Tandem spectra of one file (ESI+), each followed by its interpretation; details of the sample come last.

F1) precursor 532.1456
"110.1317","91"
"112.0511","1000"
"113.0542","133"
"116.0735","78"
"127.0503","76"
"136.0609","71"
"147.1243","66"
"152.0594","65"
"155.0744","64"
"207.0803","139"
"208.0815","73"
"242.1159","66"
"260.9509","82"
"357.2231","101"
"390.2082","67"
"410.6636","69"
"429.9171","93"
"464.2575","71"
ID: Fragments with one fitting formula: 147.1243 C5H15N4O+. No formula scored well. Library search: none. Eluted at 2.5 min.

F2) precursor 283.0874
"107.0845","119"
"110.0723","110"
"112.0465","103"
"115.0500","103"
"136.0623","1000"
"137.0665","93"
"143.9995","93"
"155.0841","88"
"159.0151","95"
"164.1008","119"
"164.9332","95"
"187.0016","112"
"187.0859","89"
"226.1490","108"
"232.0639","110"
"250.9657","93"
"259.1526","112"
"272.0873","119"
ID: Fragments with one fitting formula: 115.0500 C4H7N2O2+. No formula scored well. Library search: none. Eluted at 2.5 min.

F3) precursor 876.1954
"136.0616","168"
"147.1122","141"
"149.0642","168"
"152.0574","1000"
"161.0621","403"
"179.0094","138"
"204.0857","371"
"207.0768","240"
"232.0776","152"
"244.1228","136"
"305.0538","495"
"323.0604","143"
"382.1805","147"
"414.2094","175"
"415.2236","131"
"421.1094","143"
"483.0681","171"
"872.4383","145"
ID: Fragments with one fitting formula: 147.1122 C6H15N2O2+. No formula scored well. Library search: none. Eluted at 2.7 min.

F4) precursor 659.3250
"138.0559","87" "C7H8NO2+"
"175.0702","101" "C6H11N2O4+"
"201.1213","104"
"211.1413","111" "C9H17N5O+•"
"229.1159","176" "C8H15N5O3+•"
"231.0968","1000" "C9H15N2O5+"
"231.1262","210" "C14H17NO2+•"
"232.0997","117"
"298.1402","602" "C13H20N3O5+"
"299.1535","122" "C21H19N2+"
"316.1497","300" "C13H22N3O6+"
"317.1501","107"
"383.2270","215"
"401.2363","284"
"402.2416","158"
"411.2241","348"
"412.1930","90" "C15H30N3O10+"
"429.2320","170"
ID: Ion formula probably C28H47N6O12+. Confidence 0.72. Eluted at 3.0 min.
Candidates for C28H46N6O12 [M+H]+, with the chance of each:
- CCC(C)C(NC(=O)C(NC(=O)C(NC(=O)C(N)CC(=O)O)C(C)O)C(C)C)C(=O)N1CCCC1C(=O)NC(CC(=O)O)C(=O)O: 15%
- not listed: 85%

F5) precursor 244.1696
"92.0489","100" "C6H6N+"
"103.0544","90" "C8H7+"
"104.9783","115"
"113.0290","95"
"123.9839","125"
"131.9748","117"
"146.0340","122"
"146.0604","198" "C9H8NO+"
"159.0667","1000" "C10H9NO+•"
"160.0699","335"
"172.0748","244" "C11H10NO+"
"186.0865","191"
"186.1190","113"
"191.0240","91"
"192.0474","96"
"195.0867","108"
"242.1484","129"
"244.1694","523" "C16H22NO+ precursor"
ID: Likely formula C16H21NO ([M+H]+, ion C16H22NO+). Confidence 0.83. Eluted at 4.4 min.

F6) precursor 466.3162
"121.0993","266"
"145.1014","217" "C11H13+"
"155.0841","211"
"158.0824","509"
"161.1341","167"
"199.1473","169" "C15H19+"
"201.1635","308" "C15H21+"
"209.1281","372"
"211.1413","237"
"227.1448","416"
"227.1784","429" "C17H23+"
"293.2262","199"
"319.2430","634" "C24H31+"
"320.2477","276"
"337.2511","1000" "C24H33O+"
"338.2481","414" "C23H32NO+"
"412.2860","535" "C26H38NO3+"
"413.2902","274" "C23H41O6+"
ID: [M+H]+ of C26H43NO6, probably glycocholic acid, CC(CCC(=O)NCC(=O)O)C1CCC2C3C(O)CC4CC(O)CCC4(C)C3CC(O)C12C. Confidence 0.77. Eluted at 4.5 min.
Candidates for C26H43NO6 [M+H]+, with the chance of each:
- glycocholic acid, CC(CCC(=O)NCC(=O)O)C1CCC2C3C(O)CC4CC(O)CCC4(C)C3CC(O)C12C: 77%
- CC(CCC(=O)NCC(=O)O)C1CCC2C3(O)CCC4CC(O)CCC4(C)C3CC(O)C12C: 7%
- not listed: 16%

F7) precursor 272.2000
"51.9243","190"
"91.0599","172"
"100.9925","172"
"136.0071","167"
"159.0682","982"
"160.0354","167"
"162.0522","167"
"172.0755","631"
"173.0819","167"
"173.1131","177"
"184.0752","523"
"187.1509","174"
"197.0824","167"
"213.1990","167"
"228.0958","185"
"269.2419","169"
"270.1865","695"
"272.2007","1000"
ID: Candidate ion formulas, none certain: C18H26NO+ (score 0.24, explains 26%). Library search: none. Eluted at 4.7 min.

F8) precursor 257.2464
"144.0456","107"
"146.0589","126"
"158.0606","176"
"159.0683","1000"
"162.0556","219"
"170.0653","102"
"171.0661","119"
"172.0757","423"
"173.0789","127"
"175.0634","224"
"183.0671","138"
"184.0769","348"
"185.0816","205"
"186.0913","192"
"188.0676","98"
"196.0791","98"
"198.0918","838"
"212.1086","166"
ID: No formula scored well. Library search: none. Eluted at 5.0 min.

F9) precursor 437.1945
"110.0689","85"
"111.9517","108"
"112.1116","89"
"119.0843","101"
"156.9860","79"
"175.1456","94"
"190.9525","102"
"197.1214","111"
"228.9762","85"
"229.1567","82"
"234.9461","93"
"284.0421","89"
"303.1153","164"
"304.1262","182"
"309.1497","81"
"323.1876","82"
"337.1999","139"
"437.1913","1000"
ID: Ion formula probably C24H30NaO6+. A better scan would help confirm this. Eluted at 5.4 min.

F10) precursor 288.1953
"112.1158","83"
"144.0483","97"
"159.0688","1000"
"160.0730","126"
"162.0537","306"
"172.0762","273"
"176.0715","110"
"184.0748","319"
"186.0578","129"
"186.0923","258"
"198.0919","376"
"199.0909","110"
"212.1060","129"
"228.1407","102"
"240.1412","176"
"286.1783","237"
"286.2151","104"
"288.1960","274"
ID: No formula scored well. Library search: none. Eluted at 5.5 min.

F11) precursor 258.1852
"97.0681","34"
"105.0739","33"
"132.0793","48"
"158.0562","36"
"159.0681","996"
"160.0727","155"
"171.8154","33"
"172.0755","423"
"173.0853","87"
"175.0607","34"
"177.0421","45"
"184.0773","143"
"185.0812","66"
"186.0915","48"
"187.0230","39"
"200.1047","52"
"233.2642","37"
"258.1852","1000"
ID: Candidate ion formulas, none certain: C17H24NO+ (score 0.40, explains 33%). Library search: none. Eluted at 5.5 min.

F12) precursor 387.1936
"101.0602","74" "C5H9O2+"
"124.0886","42"
"129.0748","47"
"133.0891","44"
"175.0156","1000" "C6H8O4P+"
"176.0215","61"
"184.0879","46"
"184.9952","44"
"193.0294","193"
"199.0383","46" "C12H7O3+"
"227.0473","107" "C10H12O4P+"
"231.0801","146"
"239.2678","52"
"275.0672","190" "C11H16O6P+"
"276.9743","45"
"296.2973","47"
"331.1311","257" "C15H24O6P+"
"379.3835","43"
ID: Ion formula probably C19H32O6P+. Confidence 0.66. Eluted at 5.5 min.
Candidates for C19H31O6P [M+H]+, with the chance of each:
- CC(C)(C)c1ccc(OP2(=O)OCC(CO)(CO)CO2)c(C(C)(C)C)c1 (in silico): 18%
- not listed: 82%

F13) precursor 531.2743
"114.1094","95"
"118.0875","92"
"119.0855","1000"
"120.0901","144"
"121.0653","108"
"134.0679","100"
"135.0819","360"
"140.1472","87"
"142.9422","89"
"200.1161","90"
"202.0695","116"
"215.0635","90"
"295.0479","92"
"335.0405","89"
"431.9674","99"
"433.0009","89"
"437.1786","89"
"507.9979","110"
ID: Fragments with one fitting formula: 121.0653 C8H9O+, 119.0855 C9H11+. No formula scored well. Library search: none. Eluted at 5.6 min.

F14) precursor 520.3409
"111.0764","53"
"125.0067","53"
"129.0997","48"
"135.1174","67" "C10H15+"
"153.1263","129" "C10H17O+"
"184.0737","1000" "C5H15NO4P+"
"185.0793","165"
"188.0875","48"
"214.2596","48"
"226.0888","51"
"256.9872","44"
"302.1682","48"
"337.2780","95"
"339.2846","69"
"355.0244","45"
"362.3237","56" "C20H44NO4+"
"437.1942","94"
"517.3680","47"
ID: A weak lead: LPC 18:2, C26H50NO7P, [M+H]+. Confidence 0.57. Eluted at 5.7 min.

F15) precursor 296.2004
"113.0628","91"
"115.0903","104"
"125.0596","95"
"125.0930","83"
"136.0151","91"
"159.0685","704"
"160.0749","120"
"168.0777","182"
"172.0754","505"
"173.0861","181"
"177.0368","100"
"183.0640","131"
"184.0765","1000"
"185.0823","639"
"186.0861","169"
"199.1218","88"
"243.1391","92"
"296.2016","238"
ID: Candidate ion formulas, none certain: C20H26NO+ (score 0.85, explains 43%). The first would be C20H25NO as [M+H]+. Under C20H26NO+: fragments: 184.0765 C12H10NO+, 172.0754 C11H10NO+. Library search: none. Eluted at 5.8 min.

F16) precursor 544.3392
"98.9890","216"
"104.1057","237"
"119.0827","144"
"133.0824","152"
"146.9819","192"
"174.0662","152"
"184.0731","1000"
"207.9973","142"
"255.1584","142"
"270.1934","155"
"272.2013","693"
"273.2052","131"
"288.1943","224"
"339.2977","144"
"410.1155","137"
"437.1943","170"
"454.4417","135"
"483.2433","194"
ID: Ion formula probably C28H51NO7P+. Eluted at 5.9 min.

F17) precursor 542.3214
"57.0780","62"
"104.1072","89" "C5H14NO+"
"133.0984","63"
"146.9816","592" "C2H5NaO4P+"
"164.9928","72" "C2H7NaO5P+"
"184.0740","1000"
"185.0815","69" "C9H13O4+"
"190.1733","64"
"224.1474","68"
"259.9689","72"
"318.9315","62"
"327.0118","62"
"327.3336","81"
"337.2749","290" "C21H37O3+"
"338.2774","105"
"359.2545","71" "C21H36NaO3+"
"455.1282","65"
"483.2482","351" "C23H41NaO7P+"
ID: Ion formula probably C26H50NNaO7P+. Confidence 0.59. Eluted at 6.0 min.

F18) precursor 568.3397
"104.1089","90"
"113.8929","80"
"120.0821","85"
"129.1358","74"
"140.0435","73"
"176.9867","76"
"184.0726","1000" "C5H15NO4P+"
"185.0751","169"
"232.1394","84"
"258.2699","79"
"264.2813","81"
"327.3317","118"
"337.1066","86"
"356.3553","102"
"411.9450","90"
"437.1802","84"
"465.1268","74"
"482.3060","80"
ID: A weak lead: LPC 22:6, C30H50NO7P, [M+H]+. Confidence 0.57. Eluted at 6.1 min.

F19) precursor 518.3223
"58.0098","40"
"104.1075","145" "C5H14NO+"
"119.0994","39"
"125.0006","62" "C2H6O4P+"
"125.1441","39"
"153.1298","64"
"162.0748","64" "C6H12NO4+"
"163.0049","46"
"184.0731","1000" "C5H15NO4P+"
"184.1144","44"
"185.0827","44"
"212.1263","39"
"313.2672","94"
"346.1145","44"
"360.7248","39"
"459.2512","159" "C23H40O7P+"
"460.2545","56"
"491.4283","39"
ID: A weak lead: LPC 18:3, C26H48NO7P, [M+H]+. Confidence 0.57. Eluted at 6.2 min.

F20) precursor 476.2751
"95.0866","85"
"99.0838","94"
"120.9660","167"
"135.1156","92"
"195.0034","240" "C3H9NaO6P+"
"308.2976","95"
"313.2734","531" "C19H37O3+"
"328.1808","102"
"337.2740","129"
"339.2888","522" "C19H40NaO3+"
"339.3728","94"
"353.2647","210" "C19H38NaO4+"
"415.2192","103" "C19H37NaO6P+"
"422.2190","87"
"433.2333","1000" "C19H39NaO7P+"
"434.2302","158" "C18H38NNaO7P+"
"435.2340","137"
"474.3456","109"
ID: Likely the lipid LPE 16:0 (C21H44NO7P, [M+Na]+). Confidence 0.81. Eluted at 6.2 min.

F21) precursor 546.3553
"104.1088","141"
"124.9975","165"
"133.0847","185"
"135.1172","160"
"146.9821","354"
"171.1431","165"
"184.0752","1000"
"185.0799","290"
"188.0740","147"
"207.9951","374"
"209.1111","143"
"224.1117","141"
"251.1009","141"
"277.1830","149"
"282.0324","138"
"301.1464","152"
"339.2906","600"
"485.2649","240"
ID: Ion formula probably C28H53NO7P+. Eluted at 6.3 min.

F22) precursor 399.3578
"114.0713","68"
"133.0668","247"
"168.8712","65"
"171.0453","57"
"174.0506","66"
"174.1765","64"
"198.9679","59"
"216.9714","82"
"249.9213","79"
"255.2030","59"
"261.2335","63"
"268.0528","62"
"281.1521","76"
"296.1315","87"
"296.2957","1000" "C19H38NO+"
"296.3406","85"
"297.2988","332"
"339.2390","66"
ID: Ion formula probably C23H47N2O3+. Class: Carboxylic acids and derivatives. Confidence 0.69. Eluted at 6.3 min.
Candidates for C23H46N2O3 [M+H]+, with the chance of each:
- pendecamaine, CCCCCCCCCCCCCCCC(=O)NCCC[N+](C)(C)CC(=O)[O-]: 50%
- not listed: 50%

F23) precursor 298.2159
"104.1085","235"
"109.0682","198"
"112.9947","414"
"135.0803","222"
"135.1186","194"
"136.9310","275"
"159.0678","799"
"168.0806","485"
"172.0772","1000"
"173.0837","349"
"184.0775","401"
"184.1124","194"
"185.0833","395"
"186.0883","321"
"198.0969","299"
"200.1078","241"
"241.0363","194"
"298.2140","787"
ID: Likely formula C20H27NO ([M+H]+, ion C20H28NO+). Eluted at 6.3 min.

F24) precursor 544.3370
"104.1070","127" "C5H14NO+"
"119.0860","89" "C9H11+"
"133.0863","145"
"146.9824","997"
"179.1458","92"
"179.1804","86" "C13H23+"
"184.0706","241"
"186.0160","99" "C3H9NO6P+"
"220.8148","108"
"242.0896","90"
"313.2137","89" "C14H34O5P+"
"339.2892","1000" "C21H39O3+"
"340.2943","133"
"341.3009","100"
"361.2689","100"
"370.6573","93"
"485.2641","460" "C25H42O7P+"
"486.2732","141" "C25H43O7P+•"
ID: A weak lead: LPC 20:4, C28H50NO7P, [M+H]+. Confidence 0.57. Eluted at 6.4 min.

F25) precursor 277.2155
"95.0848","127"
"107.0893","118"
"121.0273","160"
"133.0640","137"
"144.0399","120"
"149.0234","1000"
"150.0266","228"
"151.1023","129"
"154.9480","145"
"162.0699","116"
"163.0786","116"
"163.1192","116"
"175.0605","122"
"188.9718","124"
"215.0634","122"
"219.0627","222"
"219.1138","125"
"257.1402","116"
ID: Ion formula probably C18H29O2+. Much of the strong signal is not assigned to this ion. Eluted at 6.5 min.

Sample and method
Source given for the study: Pseudomonas aeruginosa group
MS platform: maXis
Health: cystic fibrosis
Setting: pH 7.5
Material: sputum culture in artificial CF medium
Title: WinCF pH Experiments
